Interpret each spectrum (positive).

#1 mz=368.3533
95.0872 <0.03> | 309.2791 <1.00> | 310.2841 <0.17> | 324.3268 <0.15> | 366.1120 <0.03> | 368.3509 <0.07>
Likely formula C23H46NO2 ([M]+, ion C23H46NO2+). (p = 0.82). RT 7.9 min.
Annotated peaks: 309.2791 C20H37O2+; 324.3268 C21H42NO+; 368.3509 precursor

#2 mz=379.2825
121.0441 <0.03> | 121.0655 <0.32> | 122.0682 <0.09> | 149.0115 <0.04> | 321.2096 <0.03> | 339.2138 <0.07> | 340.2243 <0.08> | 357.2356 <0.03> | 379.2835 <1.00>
The ion is C21H40NaO4+. Another ion of the same compound would help confirm this. RT 8.6 min.

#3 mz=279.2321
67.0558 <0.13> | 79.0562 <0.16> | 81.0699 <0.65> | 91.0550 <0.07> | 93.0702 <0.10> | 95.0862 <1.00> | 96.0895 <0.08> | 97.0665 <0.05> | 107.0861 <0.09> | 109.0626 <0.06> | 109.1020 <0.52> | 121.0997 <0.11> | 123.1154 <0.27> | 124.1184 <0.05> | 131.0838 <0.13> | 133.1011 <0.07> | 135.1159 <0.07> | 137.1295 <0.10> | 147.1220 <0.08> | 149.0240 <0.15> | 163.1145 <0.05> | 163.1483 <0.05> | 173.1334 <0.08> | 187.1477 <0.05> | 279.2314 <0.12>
Ranked ion formulas (unconfirmed): C18H31O2+, score 0.67. Assuming C18H31O2+: peaks explained: 163.1483 C12H19+, 133.1011 C10H13+, 109.1020 C8H13+, 107.0861 C8H11+, 95.0862 C7H11+, 93.0702 C7H9+, 91.0550 C7H7+, 81.0699 C6H9+. RT 8.2 min.

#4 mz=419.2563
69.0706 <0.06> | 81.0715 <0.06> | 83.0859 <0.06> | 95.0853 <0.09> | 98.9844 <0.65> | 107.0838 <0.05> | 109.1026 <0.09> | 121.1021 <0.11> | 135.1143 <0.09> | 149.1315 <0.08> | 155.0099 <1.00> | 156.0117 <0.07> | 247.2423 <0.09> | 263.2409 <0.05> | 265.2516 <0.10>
Tentatively the lipid LPA 18:1 (C21H41O7P, [M+H-H2O]+). Another ion of the same compound would help confirm this. (p = 0.56). RT 7.6 min.
Annotated peaks: 69.0706 C5H9+; 83.0859 C6H11+; 95.0853 C7H11+; 98.9844 H4O4P+; 121.1021 C9H13+; 155.0099 C3H8O5P+; 247.2423 C18H31+

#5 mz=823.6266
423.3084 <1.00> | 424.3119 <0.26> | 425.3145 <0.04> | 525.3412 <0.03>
Best ion formula, uncertain: C46H88NaO10+. (p = 0.81). RT 9.5 min.
Annotated peaks: 423.3084 C23H44NaO5+

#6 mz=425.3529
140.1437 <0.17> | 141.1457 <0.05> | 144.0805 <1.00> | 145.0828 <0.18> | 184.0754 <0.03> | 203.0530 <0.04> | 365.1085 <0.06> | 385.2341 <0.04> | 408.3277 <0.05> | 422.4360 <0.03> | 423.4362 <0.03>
Likely formula C28H44N2O ([M+H]+, ion C28H45N2O+). Class: Indoles and derivatives. (p = 0.91). RT 9.3 min.
Annotated peaks: 140.1437 C9H18N+; 144.0805 C10H10N+; 408.3277 C28H42NO+

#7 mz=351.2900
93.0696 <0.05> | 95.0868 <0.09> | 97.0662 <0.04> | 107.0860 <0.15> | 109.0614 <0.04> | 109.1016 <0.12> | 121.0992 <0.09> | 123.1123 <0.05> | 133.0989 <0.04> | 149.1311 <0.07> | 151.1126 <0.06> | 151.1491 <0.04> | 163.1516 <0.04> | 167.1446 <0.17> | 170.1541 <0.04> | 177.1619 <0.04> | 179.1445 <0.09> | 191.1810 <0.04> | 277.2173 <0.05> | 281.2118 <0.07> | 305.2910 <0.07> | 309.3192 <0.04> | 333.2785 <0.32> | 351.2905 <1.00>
Small ions: 151.1491 C11H19+, 151.1126 C10H15O+, 109.1016 C8H13+, 107.0860 C8H11+, 93.0696 C7H9+. RT 9.2 min.

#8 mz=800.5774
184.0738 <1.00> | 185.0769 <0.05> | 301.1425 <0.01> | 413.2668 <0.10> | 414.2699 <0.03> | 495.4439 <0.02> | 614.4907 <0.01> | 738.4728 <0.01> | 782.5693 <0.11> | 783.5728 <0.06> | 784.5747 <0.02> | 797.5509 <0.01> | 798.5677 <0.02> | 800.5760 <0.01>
Best ion formula, uncertain: C44H83NO9P+. This scan alone may not settle the call. (p = 0.67). RT 9.7 min.
Annotated peaks: 184.0738 C5H15NO4P+; 413.2668 C19H42O7P+; 782.5693 C44H81NO8P+; 800.5760 precursor

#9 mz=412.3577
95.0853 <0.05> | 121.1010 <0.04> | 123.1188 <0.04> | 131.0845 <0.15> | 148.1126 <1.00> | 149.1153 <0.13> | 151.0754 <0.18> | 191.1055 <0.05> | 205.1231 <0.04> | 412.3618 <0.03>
Best ion formula, uncertain: C28H46NO+. (p = 0.72). RT 9.8 min.
Annotated peaks: 95.0853 C7H11+; 148.1126 C10H14N+; 412.3618 precursor

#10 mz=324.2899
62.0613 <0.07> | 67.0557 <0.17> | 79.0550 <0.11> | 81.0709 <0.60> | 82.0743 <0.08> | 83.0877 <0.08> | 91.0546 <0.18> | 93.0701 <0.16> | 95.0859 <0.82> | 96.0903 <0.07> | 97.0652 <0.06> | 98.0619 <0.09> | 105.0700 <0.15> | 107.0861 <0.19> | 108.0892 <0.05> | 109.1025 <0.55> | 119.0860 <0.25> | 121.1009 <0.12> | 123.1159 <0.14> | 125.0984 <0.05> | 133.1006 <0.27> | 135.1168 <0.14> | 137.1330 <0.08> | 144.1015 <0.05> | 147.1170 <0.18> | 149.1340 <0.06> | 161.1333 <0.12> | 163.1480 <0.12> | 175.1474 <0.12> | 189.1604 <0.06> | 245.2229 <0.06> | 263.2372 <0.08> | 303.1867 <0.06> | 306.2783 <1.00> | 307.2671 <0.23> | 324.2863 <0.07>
The ion is C20H38NO2+. (p = 1.00). RT 7.7 min.
Annotated peaks: 79.0550 C6H7+; 81.0709 C6H9+; 91.0546 C7H7+; 93.0701 C7H9+; 95.0859 C7H11+; 97.0652 C6H9O+; 105.0700 C8H9+; 107.0861 C8H11+; 109.1025 C8H13+; 119.0860 C9H11+; 121.1009 C9H13+; 133.1006 C10H13+; 135.1168 C10H15+; 137.1330 C10H17+; 144.1015 C7H14NO2+; 147.1170 C11H15+; 161.1333 C12H17+; 163.1480 C12H19+; 263.2372 C18H31O+

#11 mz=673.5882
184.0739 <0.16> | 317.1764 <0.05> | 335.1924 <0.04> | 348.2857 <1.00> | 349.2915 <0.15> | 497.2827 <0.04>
Best ion formula, uncertain: C40H78N2NaO4+. Another ion of the same compound would help confirm this. RT 8.2 min.

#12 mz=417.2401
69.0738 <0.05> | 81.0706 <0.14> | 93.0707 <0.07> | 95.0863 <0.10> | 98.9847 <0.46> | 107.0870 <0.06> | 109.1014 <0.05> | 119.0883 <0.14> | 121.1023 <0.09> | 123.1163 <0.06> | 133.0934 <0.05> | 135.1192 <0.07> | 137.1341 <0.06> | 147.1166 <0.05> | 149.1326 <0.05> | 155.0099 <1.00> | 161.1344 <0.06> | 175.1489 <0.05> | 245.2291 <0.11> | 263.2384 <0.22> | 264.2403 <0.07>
Tentatively the lipid LPA 18:2 (C21H39O7P, [M+H-H2O]+). Another ion of the same compound would help confirm this. (p = 0.54). RT 7.1 min.
Annotated peaks: 81.0706 C6H9+; 93.0707 C7H9+; 95.0863 C7H11+; 98.9847 H4O4P+; 109.1014 C8H13+; 121.1023 C9H13+; 123.1163 C9H15+; 147.1166 C11H15+; 149.1326 C11H17+; 155.0099 C3H8O5P+; 175.1489 C13H19+; 263.2384 C18H31O+

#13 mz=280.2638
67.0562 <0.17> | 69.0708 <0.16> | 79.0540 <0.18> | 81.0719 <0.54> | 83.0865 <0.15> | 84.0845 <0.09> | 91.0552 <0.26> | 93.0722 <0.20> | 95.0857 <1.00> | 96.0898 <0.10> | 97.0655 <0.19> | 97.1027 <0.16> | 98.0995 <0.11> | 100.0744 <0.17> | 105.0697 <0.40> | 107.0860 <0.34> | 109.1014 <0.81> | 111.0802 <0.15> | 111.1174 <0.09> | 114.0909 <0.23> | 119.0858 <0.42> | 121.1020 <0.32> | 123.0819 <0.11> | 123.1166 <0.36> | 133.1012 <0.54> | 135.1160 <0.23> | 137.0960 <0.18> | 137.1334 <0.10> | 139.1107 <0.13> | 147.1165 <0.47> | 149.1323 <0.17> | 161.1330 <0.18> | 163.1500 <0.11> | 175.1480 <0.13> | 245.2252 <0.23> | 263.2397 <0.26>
Tentatively the lipid FA 18:2 amide (C18H33NO, [M+H]+). (p = 0.65). RT 8.0 min.
Annotated peaks: 69.0708 C5H9+; 79.0540 C6H7+; 83.0865 C6H11+; 91.0552 C7H7+; 95.0857 C7H11+; 97.0655 C6H9O+; 105.0697 C8H9+; 107.0860 C8H11+; 109.1014 C8H13+; 111.0802 C7H11O+; 111.1174 C8H15+; 114.0909 C6H12NO+; 119.0858 C9H11+; 121.1020 C9H13+; 123.1166 C9H15+; 133.1012 C10H13+; 137.0960 C9H13O+; 137.1334 C10H17+; 147.1165 C11H15+; 149.1323 C11H17+

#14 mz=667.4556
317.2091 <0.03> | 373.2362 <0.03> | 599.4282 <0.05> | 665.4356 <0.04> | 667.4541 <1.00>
Best ion formula, uncertain: C39H64NaO7+. (p = 0.84). RT 9.6 min.
Annotated peaks: 317.2091 C18H30NaO3+; 373.2362 C21H34NaO4+; 599.4282 C35H60NaO6+; 667.4541 precursor

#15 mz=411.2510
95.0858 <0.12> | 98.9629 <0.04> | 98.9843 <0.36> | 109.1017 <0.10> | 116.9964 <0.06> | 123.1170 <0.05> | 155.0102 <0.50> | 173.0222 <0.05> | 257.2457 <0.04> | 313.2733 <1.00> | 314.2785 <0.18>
The ion is C19H40O7P+. RT 7.4 min.

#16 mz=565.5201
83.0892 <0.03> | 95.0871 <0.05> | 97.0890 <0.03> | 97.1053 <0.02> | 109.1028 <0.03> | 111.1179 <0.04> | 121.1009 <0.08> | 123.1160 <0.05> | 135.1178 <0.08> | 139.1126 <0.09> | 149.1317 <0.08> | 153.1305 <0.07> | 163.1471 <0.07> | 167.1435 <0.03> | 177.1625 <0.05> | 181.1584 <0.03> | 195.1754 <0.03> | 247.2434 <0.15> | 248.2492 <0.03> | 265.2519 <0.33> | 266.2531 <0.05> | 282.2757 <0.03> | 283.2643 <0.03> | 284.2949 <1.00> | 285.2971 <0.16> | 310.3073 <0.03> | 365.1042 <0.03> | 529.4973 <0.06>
Best ion formula, uncertain: C36H69O4+. The call may need more than this one scan. Much of the strong signal is not assigned to this ion. RT 9.1 min.

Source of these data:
Source given for the study: food metagenome
Mass spectrometer: maXis
Preparation in this study: Ethanol extraction of food; C18 reversed-phase UHPLC, Bruker maXis Impact QTOF, positive polarity LC-MS/MS.
Extract: ethanol
Method: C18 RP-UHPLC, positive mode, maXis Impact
Material: TWIX_Chocolate_Fudge_Cookie_Bars
Title: GFOP - Food - Plate23 candy complex
MassIVE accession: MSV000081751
